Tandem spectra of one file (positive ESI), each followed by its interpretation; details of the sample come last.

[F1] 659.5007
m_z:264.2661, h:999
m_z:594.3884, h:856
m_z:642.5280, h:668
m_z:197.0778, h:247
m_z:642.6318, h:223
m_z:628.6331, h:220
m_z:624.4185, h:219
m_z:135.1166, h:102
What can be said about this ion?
Best ion formula, uncertain: C39H72KO5+. This ion alone may not settle the call. RT = 483 s

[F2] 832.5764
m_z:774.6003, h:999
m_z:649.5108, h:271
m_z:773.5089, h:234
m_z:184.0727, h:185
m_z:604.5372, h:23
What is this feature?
Best ion formula, uncertain: C46H84NNaO8P+. This scan alone may not settle the call. RT = 408 s

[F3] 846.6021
m_z:846.5977, h:999, annotation:C47H86NNaO8P+ (precursor)
m_z:788.6561, h:549
m_z:184.0732, h:336
m_z:705.5795, h:269
m_z:661.6122, h:265
m_z:684.6509, h:230
m_z:803.5538, h:197, annotation:C45H81NaO8P+ (loss of C2H5N)
m_z:666.6379, h:67, annotation:C42H84NO4+ (loss of C5H2NaO4P)
m_z:787.5559, h:58, annotation:C45H81NaO7P+ (loss of C2H5NO)
m_z:683.5925, h:55
m_z:648.6251, h:52
m_z:786.5309, h:48
m_z:164.0079, h:38, annotation:C2H8NNaO4P+
m_z:787.6589, h:20
What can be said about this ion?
Best ion formula, uncertain: C47H86NNaO8P+. This ion alone may not settle the call. (p = 0.84). RT = 464 s

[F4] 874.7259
m_z:816.7019, h:999
m_z:184.0734, h:143, annotation:C5H15NO4P+
m_z:815.6998, h:79
m_z:185.0770, h:21
Which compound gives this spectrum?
Ion C50H101NO8P+, likely [M+H]+ of C50H100NO8P; structure open. Class: Glycerophospholipids. (p = 0.85). RT = 487 s

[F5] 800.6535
m_z:800.6532, h:999, annotation:C46H91NO7P+ (precursor)
m_z:659.5838, h:156
m_z:184.0726, h:141, annotation:C5H15NO4P+
m_z:658.5856, h:21, annotation:C39H81NO4P+ (loss of C7H10O3)
m_z:657.5840, h:5
What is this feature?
Best ion formula, uncertain: C46H91NO7P+. Class: Glycerophospholipids. (p = 0.82). RT = 456 s

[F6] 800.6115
m_z:659.5999, h:999, annotation:C43H79O4+ (loss of C2H8NO4P)
m_z:184.0734, h:208, annotation:C5H15NO4P+
Annotation?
Best ion formula, uncertain: C45H87NO8P+. (p = 0.78). RT = 473 s

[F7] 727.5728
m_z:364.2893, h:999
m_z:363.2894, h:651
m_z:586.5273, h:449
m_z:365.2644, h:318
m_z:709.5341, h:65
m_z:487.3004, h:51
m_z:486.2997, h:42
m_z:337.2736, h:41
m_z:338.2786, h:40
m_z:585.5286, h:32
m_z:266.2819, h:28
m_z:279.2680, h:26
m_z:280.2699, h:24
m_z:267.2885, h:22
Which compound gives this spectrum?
The ion at 364.2893 would be the monomer if this is a proton-bound dimer. Formula candidates: C39H81N2NaO6P+ (score 0.13, explains 86%). RT = 410 s

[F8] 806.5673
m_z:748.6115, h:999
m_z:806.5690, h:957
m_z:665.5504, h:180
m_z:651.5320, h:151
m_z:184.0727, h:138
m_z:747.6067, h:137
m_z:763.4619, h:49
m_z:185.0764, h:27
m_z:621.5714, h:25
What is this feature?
Best ion formula, uncertain: C44H82NNaO8P+. The call may need more than this one scan. RT = 416 s

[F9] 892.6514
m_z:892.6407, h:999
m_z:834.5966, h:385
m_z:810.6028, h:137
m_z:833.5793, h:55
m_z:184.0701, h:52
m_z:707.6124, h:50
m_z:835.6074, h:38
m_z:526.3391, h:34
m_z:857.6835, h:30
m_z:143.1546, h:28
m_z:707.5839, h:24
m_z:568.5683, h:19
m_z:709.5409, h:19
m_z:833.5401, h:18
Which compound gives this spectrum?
Mass differences fit C3H9N to 833.5793. Low-mass fragments fit 143.1546 C8H19N2+. RT = 404 s

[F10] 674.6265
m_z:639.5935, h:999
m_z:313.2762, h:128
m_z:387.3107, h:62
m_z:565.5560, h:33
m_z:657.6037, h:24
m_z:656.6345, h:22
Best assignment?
Formula candidates: C40H84NO6+ (score 0.34, explains 82%). RT = 493 s

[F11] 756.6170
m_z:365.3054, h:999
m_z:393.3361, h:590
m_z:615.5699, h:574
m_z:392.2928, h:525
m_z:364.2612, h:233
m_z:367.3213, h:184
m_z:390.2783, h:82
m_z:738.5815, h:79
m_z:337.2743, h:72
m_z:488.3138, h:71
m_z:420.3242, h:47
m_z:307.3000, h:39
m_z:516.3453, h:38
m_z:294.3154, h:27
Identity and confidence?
Formula candidates: C47H82NO6+ (score 0.24, explains 100%). RT = 463 s

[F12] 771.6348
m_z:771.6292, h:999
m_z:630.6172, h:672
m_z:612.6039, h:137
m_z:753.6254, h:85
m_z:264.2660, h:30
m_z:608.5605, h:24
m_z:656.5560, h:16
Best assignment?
Mass differences fit H2O to 753.6254, C2H8NO4P to 630.6172. RT = 466 s

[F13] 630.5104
m_z:285.2428, h:999, annotation:C17H33O3+
m_z:630.5129, h:920, annotation:C39H68NO5+ (precursor)
m_z:613.4795, h:185, annotation:C39H65O5+ (loss of NH3)
m_z:385.2679, h:172
m_z:311.2334, h:143
m_z:229.2119, h:124
m_z:595.5023, h:122
m_z:385.2826, h:95
m_z:293.2272, h:64, annotation:C22H29+
m_z:352.3628, h:63
m_z:145.0986, h:63
m_z:612.5975, h:55
m_z:313.2638, h:53
m_z:283.2591, h:50
Which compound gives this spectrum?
Best ion formula, uncertain: C39H68NO5+. RT = 409 s

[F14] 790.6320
m_z:605.5507, h:999, annotation:C39H73O4+ (loss of C5H16NO4P)
m_z:184.0734, h:116, annotation:C5H15NO4P+
m_z:649.5190, h:43, annotation:C36H74O7P+ (loss of C8H15NO)
m_z:387.2906, h:23
m_z:606.5539, h:22
What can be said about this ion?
Best ion formula, uncertain: C44H89NO8P+. Class: Glycerophospholipids. This scan alone may not settle the call. (p = 0.86). RT = 420 s

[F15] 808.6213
m_z:417.3361, h:999, annotation:C27H45O3+
m_z:389.3053, h:808, annotation:C25H41O3+
m_z:667.6031, h:592, annotation:C45H79O3+ (loss of C2H8NO4P)
m_z:420.3220, h:450, annotation:C22H47NO4P+
m_z:392.2926, h:393
m_z:540.3498, h:85
m_z:790.6275, h:54
m_z:184.0726, h:42, annotation:C5H15NO4P+
m_z:512.3184, h:40
m_z:790.6038, h:35
m_z:623.4946, h:35
What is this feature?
Tentatively the lipid PE O-42:5 (C47H86NO7P, [M+H]+). (p = 0.57). RT = 482 s

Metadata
Organism or sample type: Mus musculus
Study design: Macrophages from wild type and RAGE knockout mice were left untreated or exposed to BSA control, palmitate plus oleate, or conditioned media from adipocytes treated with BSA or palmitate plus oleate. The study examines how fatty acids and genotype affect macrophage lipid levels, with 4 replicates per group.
Genotype: wild type
Material: macrophages
Treatment: BSA (control)
Method: QTOF positive mode
Title: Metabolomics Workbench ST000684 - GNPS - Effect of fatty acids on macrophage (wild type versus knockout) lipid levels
